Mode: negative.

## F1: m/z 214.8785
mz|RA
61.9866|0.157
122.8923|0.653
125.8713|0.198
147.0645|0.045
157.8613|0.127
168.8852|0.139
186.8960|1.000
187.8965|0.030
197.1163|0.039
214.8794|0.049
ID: Likely inorganic or metal-containing ion. Retention 212 s. CE 30.

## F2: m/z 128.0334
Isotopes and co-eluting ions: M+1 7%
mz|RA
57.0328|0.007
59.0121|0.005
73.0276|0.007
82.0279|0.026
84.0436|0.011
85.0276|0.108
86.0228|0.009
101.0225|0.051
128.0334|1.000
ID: Mass differences fit HCN to 101.0225, HNCO to 85.0276, CO2 to 84.0436, CH2O2 to 82.0279. Retention 215 s. CE 30.

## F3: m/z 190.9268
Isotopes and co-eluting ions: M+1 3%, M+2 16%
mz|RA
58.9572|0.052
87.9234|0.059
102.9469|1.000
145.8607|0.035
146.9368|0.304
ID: Likely inorganic or metal-containing ion. Retention 216 s. CE 30.

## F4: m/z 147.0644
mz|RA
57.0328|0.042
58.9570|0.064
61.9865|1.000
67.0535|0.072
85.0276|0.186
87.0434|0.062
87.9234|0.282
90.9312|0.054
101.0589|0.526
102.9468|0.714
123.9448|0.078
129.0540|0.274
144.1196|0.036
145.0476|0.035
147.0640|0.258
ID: Mass differences fit CH2O2 to 101.0589. The spectrum may be mixed. Retention 214 s. CE 30.

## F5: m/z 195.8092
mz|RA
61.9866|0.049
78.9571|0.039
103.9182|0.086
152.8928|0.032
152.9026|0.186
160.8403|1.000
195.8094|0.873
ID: Likely inorganic or metal-containing ion. Retention 216 s. CE 30.

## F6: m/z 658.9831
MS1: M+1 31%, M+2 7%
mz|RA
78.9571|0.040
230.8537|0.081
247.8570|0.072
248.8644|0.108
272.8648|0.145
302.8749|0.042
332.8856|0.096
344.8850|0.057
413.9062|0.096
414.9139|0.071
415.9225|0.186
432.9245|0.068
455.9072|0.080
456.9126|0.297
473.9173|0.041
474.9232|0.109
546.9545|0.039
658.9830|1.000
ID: Likely inorganic or metal-containing ion. Retention 216 s. CE 30.

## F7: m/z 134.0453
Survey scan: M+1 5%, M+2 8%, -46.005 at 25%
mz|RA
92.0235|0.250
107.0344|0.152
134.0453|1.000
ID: Ion formula probably C4H8NO4-. This scan alone may not settle the call. Retention 217 s. CE 30.

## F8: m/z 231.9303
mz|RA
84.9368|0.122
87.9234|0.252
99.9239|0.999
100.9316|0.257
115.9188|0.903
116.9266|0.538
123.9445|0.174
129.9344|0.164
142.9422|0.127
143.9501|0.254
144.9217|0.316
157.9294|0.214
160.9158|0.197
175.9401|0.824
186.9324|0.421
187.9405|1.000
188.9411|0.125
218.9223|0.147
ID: Likely inorganic or metal-containing ion. Retention 212 s. CE 30.

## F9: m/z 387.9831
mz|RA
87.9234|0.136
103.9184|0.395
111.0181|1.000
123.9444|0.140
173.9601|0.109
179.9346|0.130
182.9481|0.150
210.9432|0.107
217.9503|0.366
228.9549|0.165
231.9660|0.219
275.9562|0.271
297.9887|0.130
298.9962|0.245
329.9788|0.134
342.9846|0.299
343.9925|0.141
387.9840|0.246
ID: Likely inorganic or metal-containing ion. Retention 213 s. CE 30.

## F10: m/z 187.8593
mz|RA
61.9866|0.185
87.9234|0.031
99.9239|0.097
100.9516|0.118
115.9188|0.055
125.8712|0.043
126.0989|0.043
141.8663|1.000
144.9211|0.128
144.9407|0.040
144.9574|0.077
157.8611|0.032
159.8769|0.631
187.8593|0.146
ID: Likely inorganic or metal-containing ion. Retention 214 s. CE 30.

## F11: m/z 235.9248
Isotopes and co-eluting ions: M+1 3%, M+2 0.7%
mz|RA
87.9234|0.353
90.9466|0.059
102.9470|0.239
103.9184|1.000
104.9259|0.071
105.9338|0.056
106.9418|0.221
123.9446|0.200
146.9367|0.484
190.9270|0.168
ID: Likely inorganic or metal-containing ion. Retention 212 s. CE 30.

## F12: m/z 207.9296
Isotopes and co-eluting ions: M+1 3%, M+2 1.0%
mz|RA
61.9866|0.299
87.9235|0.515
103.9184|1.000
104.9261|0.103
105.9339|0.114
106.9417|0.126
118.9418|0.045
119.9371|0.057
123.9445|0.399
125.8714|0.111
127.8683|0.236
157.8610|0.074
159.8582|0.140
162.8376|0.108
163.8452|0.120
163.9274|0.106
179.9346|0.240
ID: Likely inorganic or metal-containing ion. Retention 214 s. CE 30.

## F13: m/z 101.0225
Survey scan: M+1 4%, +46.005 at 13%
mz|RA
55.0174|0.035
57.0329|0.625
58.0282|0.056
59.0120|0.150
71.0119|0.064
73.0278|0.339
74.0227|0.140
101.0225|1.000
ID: Mass differences fit CO to 73.0278, CH2O to 71.0119, C2H2O to 59.0120, CO2 to 57.0329. Retention 217 s. CE 30.

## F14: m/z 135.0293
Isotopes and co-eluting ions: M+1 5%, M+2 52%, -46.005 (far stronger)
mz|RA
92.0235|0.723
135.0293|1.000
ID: Ion formula probably C4H7O5-. This scan alone may not settle the call. Retention 214 s. CE 30.

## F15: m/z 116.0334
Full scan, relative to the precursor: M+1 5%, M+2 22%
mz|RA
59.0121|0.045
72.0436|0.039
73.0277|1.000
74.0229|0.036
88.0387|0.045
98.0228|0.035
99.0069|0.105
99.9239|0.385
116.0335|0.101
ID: Mass differences fit NH3 to 99.0069, HNCO to 73.0277. Retention 216 s. CE 30.

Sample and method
Species: Homo sapiens
Method: negative mode, HSS T3 reversed phase
Strain: RKO
Material: colorectal cancer cells
Genotype: wild type (negative control shRNA)
Treatment: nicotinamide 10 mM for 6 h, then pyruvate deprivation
Time: 72 h pyruvate deprivation
Study: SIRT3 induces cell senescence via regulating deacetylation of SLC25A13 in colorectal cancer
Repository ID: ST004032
